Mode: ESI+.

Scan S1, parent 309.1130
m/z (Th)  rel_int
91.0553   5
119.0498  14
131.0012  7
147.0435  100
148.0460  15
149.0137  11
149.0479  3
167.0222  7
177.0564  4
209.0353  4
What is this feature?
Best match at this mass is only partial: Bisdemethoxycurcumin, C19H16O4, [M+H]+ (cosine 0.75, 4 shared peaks). tR 2.5 min.

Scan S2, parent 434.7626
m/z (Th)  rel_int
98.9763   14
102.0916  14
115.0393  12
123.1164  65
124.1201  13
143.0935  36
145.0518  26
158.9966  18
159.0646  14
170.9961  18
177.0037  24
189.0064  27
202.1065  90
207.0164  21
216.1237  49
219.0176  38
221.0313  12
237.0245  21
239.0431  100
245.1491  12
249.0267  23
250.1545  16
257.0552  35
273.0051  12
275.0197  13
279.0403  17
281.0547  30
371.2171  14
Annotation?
By mass alone: 123.1164 C9H15+, 115.0393 C5H7O3+, 102.0916 C5H12NO+. tR 4.8 min.

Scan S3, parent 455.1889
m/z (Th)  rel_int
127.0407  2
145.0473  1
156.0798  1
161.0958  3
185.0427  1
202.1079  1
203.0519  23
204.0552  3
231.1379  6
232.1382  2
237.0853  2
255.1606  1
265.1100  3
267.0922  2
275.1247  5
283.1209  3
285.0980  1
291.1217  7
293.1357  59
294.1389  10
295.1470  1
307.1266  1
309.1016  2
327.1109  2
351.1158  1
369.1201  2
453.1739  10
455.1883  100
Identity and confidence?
Ion formula C20H32NaO10+; adduct and structure open. A better scan would help confirm this. Estimated probability 0.94. tR 3.8 min.
Fragment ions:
  161.0958 = C11H13O+
  203.0519 = C6H12NaO6+
  231.1379 = C15H19O2+
  275.1247 = C14H20NaO4+
  293.1357 = C14H22NaO5+
  455.1883 = C20H32NaO10+ (precursor)

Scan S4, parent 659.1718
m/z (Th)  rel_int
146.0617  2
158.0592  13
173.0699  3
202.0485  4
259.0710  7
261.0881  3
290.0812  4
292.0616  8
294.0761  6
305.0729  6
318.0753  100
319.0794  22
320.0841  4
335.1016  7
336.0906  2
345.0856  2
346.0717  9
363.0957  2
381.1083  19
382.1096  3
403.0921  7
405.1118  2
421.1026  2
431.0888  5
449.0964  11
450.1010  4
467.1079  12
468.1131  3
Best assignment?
Formula candidates: C30H31N2O15+ 0.26. tR 2.8 min.

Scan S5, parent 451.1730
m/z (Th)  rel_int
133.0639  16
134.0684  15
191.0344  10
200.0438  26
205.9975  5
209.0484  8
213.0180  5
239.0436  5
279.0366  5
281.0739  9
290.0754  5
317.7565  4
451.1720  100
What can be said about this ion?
Best ion formula, uncertain: C24H28NaO7+. This ion alone may not settle the call. Estimated probability 0.84. tR 5.3 min.
Fragment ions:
  133.0639 = C9H9O+
  191.0344 = C10H7O4+
  200.0438 = C10H9NaO3+•
  290.0754 = C13H15NaO6+•
  451.1720 = C24H28NaO7+ (precursor)

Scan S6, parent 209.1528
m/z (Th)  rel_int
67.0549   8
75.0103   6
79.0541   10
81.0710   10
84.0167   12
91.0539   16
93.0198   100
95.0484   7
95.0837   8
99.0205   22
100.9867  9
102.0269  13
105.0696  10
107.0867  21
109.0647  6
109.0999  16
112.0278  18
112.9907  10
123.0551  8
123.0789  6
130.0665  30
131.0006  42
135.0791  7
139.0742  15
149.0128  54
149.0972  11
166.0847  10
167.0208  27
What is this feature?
By mass alone: 109.0647 C7H9O+, 105.0696 C8H9+, 91.0539 C7H7+, 79.0541 C6H7+. Commonly read as 91.0539 (benzyl or tropylium), though other structures fit. tR 3.1 min.

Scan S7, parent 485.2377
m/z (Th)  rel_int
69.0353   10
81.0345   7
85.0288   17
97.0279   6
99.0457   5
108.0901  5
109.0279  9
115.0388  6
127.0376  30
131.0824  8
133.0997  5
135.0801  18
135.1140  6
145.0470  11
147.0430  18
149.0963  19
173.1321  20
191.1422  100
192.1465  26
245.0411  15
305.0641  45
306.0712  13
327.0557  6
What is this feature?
Best ion formula, uncertain: C24H37O10+. Estimated probability 0.53. tR 2.5 min.
Fragment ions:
  85.0288 = C4H5O2+
  97.0279 = C5H5O2+
  109.0279 = C6H5O2+
  115.0388 = C5H7O3+
  135.0801 = C9H11O+
  147.0430 = C9H7O2+
  149.0963 = C10H13O+
  173.1321 = C13H17+
  191.1422 = C13H19O+

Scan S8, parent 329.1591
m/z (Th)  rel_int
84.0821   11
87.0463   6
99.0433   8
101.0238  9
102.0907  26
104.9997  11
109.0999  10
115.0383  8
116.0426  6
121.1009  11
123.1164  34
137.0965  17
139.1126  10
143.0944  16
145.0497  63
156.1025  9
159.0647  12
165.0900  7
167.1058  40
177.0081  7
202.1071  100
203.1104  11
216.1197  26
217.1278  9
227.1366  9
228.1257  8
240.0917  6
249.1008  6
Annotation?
Losses from the precursor: C6H10O5 to 167.1058. By mass alone: 137.0965 C9H13O+, 123.1164 C9H15+, 121.1009 C9H13+, 115.0383 C5H7O3+, 101.0238 C4H5O3+. tR 3.3 min.

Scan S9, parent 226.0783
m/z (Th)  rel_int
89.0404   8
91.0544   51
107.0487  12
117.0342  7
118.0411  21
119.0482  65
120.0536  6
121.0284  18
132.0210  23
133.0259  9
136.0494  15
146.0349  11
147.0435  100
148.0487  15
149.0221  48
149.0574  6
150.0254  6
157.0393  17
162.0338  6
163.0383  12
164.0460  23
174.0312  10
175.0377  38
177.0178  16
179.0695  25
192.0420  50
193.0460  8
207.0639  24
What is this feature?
Tentatively Sinapic acid, COc1cc(C=CC(=O)O)cc(OC)c1O or a related isomer (C11H12O5, [M+H]+). What was isolated is the M+1 isotope of that ion. Estimated probability 0.64. tR 2.5 min.

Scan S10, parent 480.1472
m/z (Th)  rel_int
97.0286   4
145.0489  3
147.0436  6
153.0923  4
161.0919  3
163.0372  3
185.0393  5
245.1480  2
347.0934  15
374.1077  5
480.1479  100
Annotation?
Tentatively amygdalin, N#CC(OC1OC(COC2OC(CO)C(O)C(O)C2O)C(O)C(O)C1O)c1ccccc1 or a related isomer (C20H27NO11, [M+Na]+). Estimated probability 0.70. tR 2.3 min.
Possible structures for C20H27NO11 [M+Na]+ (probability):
  amygdalin, N#CC(OC1OC(COC2OC(CO)C(O)C(O)C2O)C(O)C(O)C1O)c1ccccc1 (49%)
  Eucalyptosin A, N#CC(OC1OC(CO)C(O)C(O)C1OC1OC(CO)C(O)C(O)C1O)c1ccccc1 (11%)
  none of these (40%)
Fragment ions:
  97.0286 = C5H5O2+
  145.0489 = C6H9O4+
  147.0436 = C9H7O2+
  347.0934 = C12H20NaO10+
  374.1077 = C15H20NO10+
  480.1479 = C20H27NNaO11+ (precursor)

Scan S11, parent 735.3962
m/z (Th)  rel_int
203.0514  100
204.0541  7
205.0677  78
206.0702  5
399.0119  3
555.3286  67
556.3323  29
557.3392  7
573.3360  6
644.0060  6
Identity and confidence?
Best ion formula, uncertain: C37H60NaO13+. Estimated probability 0.51. tR 5.0 min.
Fragment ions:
  203.0514 = C6H12NaO6+
  205.0677 = C6H14NaO6+
  555.3286 = C31H48NaO7+
  573.3360 = C31H50NaO8+

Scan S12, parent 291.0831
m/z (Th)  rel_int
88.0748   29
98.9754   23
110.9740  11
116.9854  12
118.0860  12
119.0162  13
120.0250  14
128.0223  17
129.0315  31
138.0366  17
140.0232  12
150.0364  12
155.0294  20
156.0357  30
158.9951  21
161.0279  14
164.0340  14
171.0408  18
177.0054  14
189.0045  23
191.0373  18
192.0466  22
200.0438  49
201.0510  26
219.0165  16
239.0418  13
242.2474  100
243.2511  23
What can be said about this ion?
Losses from the precursor: C6H10O5 to 129.0315. By mass alone: 118.0860 C5H12NO2+, 88.0748 C4H10NO+. tR 5.3 min.

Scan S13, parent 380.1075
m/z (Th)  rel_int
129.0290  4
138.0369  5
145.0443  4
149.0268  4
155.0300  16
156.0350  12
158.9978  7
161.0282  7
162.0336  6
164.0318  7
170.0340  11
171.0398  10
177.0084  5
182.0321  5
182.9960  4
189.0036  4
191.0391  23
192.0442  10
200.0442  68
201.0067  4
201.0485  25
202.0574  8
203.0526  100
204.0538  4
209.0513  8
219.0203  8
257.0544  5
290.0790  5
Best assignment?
Losses from the precursor: C6H12O6 to 200.0442. By mass alone: 171.0398 C6H7N2O4+. tR 7.9 min.

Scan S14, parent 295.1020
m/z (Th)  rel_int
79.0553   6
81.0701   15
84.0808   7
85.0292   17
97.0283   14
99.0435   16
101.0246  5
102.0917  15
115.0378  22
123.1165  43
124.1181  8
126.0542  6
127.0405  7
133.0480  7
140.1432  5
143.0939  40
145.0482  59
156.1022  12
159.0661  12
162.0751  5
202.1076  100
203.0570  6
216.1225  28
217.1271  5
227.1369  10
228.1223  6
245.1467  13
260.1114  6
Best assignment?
Best ion formula, uncertain: C11H19O9+. Some main peaks are unassigned, so the spectrum may be mixed. tR 3.0 min.

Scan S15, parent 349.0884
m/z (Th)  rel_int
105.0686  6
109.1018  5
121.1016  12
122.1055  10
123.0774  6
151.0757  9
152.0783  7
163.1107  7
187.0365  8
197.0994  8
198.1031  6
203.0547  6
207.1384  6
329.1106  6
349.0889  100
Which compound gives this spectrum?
Tentatively Coumaroyl Hexoside, O=C(C=Cc1ccc(O)cc1)OC1OC(CO)C(O)C(O)C1O or a related isomer (C15H18O8, [M+Na]+). This ion alone may not settle the call. Estimated probability 0.53. tR 2.0 min.
Fragment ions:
  105.0686 = C8H9+
  109.1018 = C8H13+
  121.1016 = C9H13+
  123.0774 = C6H12NaO+
  151.0757 = C9H11O2+
  163.1107 = C11H15O+
  187.0365 = C9H8NaO3+
  203.0547 = C8H11O6+
  349.0889 = C15H18NaO8+ (precursor)

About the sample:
Species: Malus domestica
Mass spectrometer: maXis
Extract: ethanol-water (9:1)
Method: maXis Impact HD, C18, positive
Material: apple cider
Strain: Fuji
Keywords: apple cider
Repository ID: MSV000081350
